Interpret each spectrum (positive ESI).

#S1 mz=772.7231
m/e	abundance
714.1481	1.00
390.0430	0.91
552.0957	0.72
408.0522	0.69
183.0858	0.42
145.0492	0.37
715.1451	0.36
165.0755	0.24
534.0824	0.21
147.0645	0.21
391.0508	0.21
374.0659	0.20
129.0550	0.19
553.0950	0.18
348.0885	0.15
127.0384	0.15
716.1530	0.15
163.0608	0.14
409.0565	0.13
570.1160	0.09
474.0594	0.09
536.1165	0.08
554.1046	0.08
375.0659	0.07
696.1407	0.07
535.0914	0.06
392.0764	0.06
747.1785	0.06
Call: Fragments with one fitting formula: 165.0755 C6H13O5+, 145.0492 C6H9O4+, 129.0550 C6H9O3+, 127.0384 C6H7O3+. tR 194 s.

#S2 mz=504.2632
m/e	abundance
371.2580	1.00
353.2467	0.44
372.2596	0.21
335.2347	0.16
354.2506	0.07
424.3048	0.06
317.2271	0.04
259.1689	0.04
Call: Composition C24H42NO8S+; not identified further. This scan alone may not settle the call. tR 272 s.

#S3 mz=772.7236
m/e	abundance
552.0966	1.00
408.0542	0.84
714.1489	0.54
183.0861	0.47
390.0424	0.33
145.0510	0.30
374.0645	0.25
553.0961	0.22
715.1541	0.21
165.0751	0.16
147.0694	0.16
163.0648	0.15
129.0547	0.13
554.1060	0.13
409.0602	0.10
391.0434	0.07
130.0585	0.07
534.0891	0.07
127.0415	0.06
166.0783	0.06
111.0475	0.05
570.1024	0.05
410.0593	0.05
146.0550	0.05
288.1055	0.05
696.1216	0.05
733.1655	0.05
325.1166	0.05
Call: Fragments with one fitting formula: 145.0510 C7H5N4+, 129.0547 C6H9O3+. tR 190 s.

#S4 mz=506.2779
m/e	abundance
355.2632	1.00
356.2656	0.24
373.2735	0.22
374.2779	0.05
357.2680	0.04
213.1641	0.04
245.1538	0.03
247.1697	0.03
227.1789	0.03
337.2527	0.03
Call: Composition C24H44NO8S+; not identified further. This scan alone may not settle the call. tR 278 s.

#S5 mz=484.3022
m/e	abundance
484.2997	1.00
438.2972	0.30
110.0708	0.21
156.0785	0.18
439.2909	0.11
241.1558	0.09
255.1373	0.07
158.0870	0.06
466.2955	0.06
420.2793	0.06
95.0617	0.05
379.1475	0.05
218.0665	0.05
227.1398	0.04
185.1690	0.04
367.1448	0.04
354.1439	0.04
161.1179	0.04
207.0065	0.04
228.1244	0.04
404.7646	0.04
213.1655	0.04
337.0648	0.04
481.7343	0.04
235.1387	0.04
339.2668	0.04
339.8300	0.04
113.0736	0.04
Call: Precursor loses CH2O2 to 438.2972. Fragments with one fitting formula: 110.0708 C5H8N3+. tR 226 s.

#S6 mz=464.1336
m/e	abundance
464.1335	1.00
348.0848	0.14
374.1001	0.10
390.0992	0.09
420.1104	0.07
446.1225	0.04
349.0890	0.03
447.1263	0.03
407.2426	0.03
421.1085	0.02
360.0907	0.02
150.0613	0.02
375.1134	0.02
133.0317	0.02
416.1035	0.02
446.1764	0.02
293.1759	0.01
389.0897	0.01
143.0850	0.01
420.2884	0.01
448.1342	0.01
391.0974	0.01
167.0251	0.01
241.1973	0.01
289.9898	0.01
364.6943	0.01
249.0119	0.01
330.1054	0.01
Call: Precursor loses H2O to 446.1225. Fragments with one fitting formula: 143.0850 C11H11+. Ranked ion formulas (unconfirmed): C20H27NNaO8S+, score 0.09. tR 226 s.

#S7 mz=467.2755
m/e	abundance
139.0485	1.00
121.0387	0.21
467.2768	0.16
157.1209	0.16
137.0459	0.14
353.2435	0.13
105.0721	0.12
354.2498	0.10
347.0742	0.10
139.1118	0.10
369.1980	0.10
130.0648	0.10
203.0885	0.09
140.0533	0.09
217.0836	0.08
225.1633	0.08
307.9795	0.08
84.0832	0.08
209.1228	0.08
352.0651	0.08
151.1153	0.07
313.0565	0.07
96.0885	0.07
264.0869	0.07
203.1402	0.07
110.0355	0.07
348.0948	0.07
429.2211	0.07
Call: Fragments with one fitting formula: 139.1118 C9H15O+, 137.0459 C5H5N4O+, 130.0648 C9H8N+. tR 276 s.

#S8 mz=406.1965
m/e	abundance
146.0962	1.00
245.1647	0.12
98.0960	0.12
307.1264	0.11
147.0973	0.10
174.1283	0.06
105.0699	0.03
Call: Ion formula probably C20H28N3O6+. Confidence 0.62. tR 188 s.
Peaks: 98.0960 C6H12N+; 146.0962 C10H12N+; 174.1283 C12H16N+; 245.1647 C15H21N2O+

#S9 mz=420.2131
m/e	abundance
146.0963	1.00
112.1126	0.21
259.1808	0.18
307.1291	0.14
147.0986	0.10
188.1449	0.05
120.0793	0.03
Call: Ion formula probably C21H30N3O6+. Confidence 0.52. tR 209 s.
Peaks: 112.1126 C7H14N+; 146.0963 C10H12N+; 259.1808 C16H23N2O+; 307.1291 C15H19N2O5+

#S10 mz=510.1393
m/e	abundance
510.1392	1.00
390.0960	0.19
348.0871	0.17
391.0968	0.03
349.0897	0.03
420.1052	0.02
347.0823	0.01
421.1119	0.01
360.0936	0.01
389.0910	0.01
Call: Likely formula C26H23NO10 ([M+H]+, ion C26H24NO10+). Confidence 0.79. tR 200 s.
Peaks: 348.0871 C20H14NO5+; 390.0960 C22H16NO6+; 421.1119 C20H21O10+ loss of C6H3N; 510.1392 C26H24NO10+ (precursor)
Ranked candidates for C26H23NO10 [M+H]+: O=C1OC2(c3ccc(O)cc3Oc3cc(O)ccc32)c2ccc(NC3OC(CO)C(O)C(O)C3O)cc21 (in silico): 18%; something else: 82%

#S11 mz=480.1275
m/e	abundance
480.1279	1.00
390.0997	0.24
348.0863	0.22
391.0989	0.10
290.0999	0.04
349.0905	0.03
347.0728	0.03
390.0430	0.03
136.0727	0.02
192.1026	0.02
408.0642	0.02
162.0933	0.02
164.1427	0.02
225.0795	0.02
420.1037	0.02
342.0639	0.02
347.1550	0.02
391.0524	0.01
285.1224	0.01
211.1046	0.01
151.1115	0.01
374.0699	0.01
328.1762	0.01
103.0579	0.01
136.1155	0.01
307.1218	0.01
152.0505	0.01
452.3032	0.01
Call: Ion formula probably C25H22NO9+. This scan alone may not settle the call. tR 216 s.

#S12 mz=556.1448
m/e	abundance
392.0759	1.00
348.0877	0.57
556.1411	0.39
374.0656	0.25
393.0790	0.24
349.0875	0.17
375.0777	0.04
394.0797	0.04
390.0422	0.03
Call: Ranked ion formulas (unconfirmed): C19H30N3O14S+, score 0.11. tR 211 s.

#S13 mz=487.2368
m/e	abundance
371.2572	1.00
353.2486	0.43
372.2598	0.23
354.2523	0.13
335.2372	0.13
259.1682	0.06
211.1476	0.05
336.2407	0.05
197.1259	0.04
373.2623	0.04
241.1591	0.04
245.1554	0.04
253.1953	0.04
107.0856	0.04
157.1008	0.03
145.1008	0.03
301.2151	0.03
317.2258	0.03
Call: Ion formula probably C24H39O8S+. This scan alone may not settle the call. Much of the strong signal is not assigned to this ion. tR 272 s.

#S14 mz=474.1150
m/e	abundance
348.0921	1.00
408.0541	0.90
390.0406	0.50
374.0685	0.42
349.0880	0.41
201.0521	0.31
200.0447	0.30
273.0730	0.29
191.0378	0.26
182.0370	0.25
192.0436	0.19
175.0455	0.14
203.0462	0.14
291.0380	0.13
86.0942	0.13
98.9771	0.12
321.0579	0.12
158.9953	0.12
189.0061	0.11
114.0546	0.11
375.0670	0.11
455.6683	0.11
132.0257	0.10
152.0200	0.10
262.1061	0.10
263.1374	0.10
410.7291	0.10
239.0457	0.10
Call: Fragments with one fitting formula: 114.0546 C5H8NO2+. tR 190 s.

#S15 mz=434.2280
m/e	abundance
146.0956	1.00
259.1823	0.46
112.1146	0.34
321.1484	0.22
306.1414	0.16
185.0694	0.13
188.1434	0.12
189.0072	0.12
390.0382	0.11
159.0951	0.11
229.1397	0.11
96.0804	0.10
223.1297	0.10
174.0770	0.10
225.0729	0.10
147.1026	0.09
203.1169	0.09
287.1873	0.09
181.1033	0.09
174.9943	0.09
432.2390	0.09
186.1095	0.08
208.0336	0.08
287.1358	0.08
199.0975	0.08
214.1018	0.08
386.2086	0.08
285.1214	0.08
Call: Fragments with one fitting formula: 174.0770 C8H8N5+, 96.0804 C6H10N+. tR 213 s.

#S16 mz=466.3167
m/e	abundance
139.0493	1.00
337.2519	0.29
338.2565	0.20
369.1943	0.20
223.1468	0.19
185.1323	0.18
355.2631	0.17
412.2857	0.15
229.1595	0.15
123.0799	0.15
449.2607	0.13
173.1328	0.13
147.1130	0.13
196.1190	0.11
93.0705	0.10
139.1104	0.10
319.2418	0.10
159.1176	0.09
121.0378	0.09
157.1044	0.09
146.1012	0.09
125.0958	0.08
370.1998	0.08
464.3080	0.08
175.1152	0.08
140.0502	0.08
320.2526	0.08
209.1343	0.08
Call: Composition C26H44NO6+; not identified further. This scan alone may not settle the call. tR 263 s.

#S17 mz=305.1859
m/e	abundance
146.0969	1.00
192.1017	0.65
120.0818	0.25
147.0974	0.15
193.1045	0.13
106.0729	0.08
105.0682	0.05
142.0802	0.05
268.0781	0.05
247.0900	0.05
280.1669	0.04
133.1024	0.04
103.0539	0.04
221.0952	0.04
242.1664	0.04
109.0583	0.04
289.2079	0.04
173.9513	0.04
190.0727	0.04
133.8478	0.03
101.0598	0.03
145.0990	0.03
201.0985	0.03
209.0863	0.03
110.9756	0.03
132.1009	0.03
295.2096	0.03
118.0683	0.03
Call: Likely formula C17H24N2O3 ([M+H]+, ion C17H25N2O3+). This scan alone may not settle the call. Confidence 0.75. tR 212 s.
Peaks: 146.0969 C10H12N+; 192.1017 C11H14NO2+

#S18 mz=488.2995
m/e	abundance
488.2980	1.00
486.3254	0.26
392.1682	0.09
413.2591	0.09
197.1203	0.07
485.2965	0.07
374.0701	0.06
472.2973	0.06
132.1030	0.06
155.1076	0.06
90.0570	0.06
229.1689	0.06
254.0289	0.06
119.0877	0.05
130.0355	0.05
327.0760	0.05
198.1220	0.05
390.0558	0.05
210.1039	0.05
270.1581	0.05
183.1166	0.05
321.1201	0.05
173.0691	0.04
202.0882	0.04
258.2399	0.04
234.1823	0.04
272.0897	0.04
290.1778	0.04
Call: Ion formula probably C26H43NNaO6+. This scan alone may not settle the call. tR 262 s.

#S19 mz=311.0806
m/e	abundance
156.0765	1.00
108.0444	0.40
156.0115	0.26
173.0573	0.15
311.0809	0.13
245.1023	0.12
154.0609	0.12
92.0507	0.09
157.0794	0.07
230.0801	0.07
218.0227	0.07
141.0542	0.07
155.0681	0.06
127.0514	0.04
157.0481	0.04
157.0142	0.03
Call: [M+H]+ of C12H14N4O4S, probably Sulfadimethoxine, COc1cc(NS(=O)(=O)c2ccc(N)cc2)nc(OC)n1. Class: Benzene and substituted derivatives. Confidence 0.79. tR 231 s.
Peaks: 108.0444 C6H6NO+; 141.0542 C7H9O3+; 154.0609 C6H8N3O2+; 156.0115 C6H6NO2S+; 156.0765 C6H10N3O2+; 173.0573 C9H7N3O+•; 218.0227 C6H8N3O4S+ loss of C6H7N; 245.1023 C12H13N4O2+ loss of H2O2S; 311.0809 C12H15N4O4S+ (precursor)
Ranked candidates for C12H14N4O4S [M+H]+: Sulfadimethoxine, COc1cc(NS(=O)(=O)c2ccc(N)cc2)nc(OC)n1: 79%; sulphamoprine, COc1cc(OC)nc(NS(=O)(=O)c2ccc(N)cc2)n1: 9%; Sulfadoxine, COc1ncnc(NS(=O)(=O)c2ccc(N)cc2)c1OC: 5%; something else: 7%

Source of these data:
Organism or sample type: Mus musculus
Instrument: impact
Study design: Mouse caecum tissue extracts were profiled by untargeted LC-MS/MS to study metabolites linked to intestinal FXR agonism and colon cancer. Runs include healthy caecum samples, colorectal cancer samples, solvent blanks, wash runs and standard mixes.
Sample: health: healthy; material: caecum tissue; method: C18 RP-UHPLC, Bruker Maxis Impact, positive ESI; extract: methanol-water (1:1)
Dataset: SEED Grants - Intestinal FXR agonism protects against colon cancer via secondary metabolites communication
Tags: SEED Grants, Mouse, GNPS, Metabolomics
